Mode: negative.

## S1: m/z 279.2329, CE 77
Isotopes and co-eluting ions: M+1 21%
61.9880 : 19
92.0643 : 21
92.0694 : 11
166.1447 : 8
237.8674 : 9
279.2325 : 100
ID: Tentative composition C18H31O2-. Retention 1748 s.

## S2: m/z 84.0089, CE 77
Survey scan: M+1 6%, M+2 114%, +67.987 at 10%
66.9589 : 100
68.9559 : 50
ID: Tentative composition C3H2NO2-. Retention 1734 s.

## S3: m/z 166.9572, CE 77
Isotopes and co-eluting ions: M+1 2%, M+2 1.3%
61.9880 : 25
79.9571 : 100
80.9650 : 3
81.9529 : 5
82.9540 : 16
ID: Likely inorganic or metal-containing ion. Estimated probability 0.80. Retention 1736 s.

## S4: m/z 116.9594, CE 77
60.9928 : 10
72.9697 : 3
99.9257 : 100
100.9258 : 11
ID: Likely inorganic or metal-containing ion. Estimated probability 0.80. The spectrum may be mixed. Retention 1739 s.

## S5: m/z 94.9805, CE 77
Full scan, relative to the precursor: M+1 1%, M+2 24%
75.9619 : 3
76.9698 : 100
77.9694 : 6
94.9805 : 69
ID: Likely inorganic or metal-containing ion. A better scan would help confirm this. Estimated probability 0.78. Retention 1702 s.

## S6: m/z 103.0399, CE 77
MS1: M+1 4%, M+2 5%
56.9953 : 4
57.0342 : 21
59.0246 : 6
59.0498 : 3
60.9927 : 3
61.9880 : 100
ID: The ion is C4H7O3-. Much of the strong signal is not assigned to this ion. Retention 1752 s.

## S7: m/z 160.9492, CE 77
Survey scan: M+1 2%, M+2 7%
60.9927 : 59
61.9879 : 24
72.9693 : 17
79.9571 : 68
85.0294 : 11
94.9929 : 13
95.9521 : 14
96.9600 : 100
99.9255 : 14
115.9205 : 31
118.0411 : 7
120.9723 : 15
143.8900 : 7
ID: Likely inorganic or metal-containing ion. Estimated probability 0.65. Retention 1700 s.

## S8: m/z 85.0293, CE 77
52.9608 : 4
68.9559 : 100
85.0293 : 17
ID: C4H5O2-; most likely C4H6O2 as [M-H]-. No structure assigned. The spectrum may be mixed. Retention 1742 s.

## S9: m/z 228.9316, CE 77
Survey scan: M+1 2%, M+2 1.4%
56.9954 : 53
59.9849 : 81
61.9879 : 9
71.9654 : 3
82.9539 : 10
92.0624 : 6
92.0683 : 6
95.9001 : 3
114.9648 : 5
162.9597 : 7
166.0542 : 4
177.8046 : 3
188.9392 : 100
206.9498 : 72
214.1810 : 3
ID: Likely inorganic or metal-containing ion. Estimated probability 0.80. Retention 1754 s.

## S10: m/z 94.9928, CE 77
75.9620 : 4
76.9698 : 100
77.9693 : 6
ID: Likely inorganic or metal-containing ion. Estimated probability 0.80. The spectrum may be mixed. Retention 1703 s.

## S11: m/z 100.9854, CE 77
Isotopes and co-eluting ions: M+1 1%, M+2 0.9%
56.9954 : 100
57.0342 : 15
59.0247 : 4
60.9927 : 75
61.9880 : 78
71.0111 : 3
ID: Losses from the precursor: CO2 to 56.9954. No formula scored well. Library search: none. Retention 1744 s.

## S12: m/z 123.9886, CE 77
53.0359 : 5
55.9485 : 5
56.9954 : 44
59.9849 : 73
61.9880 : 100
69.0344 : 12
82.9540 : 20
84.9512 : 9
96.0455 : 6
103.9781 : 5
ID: No formula scored well. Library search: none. The spectrum may be mixed. Retention 1733 s.

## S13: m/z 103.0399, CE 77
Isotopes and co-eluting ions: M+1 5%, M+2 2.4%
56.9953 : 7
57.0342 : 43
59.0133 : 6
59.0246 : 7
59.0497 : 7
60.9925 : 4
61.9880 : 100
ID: The ion is C4H7O3-. Much of the strong signal is not assigned to this ion. Retention 1708 s.

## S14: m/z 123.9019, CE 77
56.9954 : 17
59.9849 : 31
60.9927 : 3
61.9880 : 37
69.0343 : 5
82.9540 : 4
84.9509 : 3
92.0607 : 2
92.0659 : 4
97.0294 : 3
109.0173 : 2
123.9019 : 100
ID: No formula scored well. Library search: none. The spectrum may be mixed. Retention 1745 s.

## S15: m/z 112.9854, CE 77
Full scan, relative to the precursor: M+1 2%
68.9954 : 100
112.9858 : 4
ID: Likely Trifluoroacetic acid, O=C(O)C(F)(F)F (C2HF3O2, [M-H]-). Estimated probability 0.80. Retention 1753 s.
Chance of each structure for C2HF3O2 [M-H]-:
- Trifluoroacetic acid, O=C(O)C(F)(F)F (0.80)
- not listed (0.20)
Peaks:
- m/z 68.9954 CF3- (loss of CO2)
- m/z 112.9858 precursor

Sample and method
Species named by the depositors: Mus musculus
Instrument: Thermo Q Exactive Orbitrap
Run details: chromatography: HILIC; Merck SeQuant ZIC-pHILIC (150 x 2.1mm,5um); material: Feces
Project: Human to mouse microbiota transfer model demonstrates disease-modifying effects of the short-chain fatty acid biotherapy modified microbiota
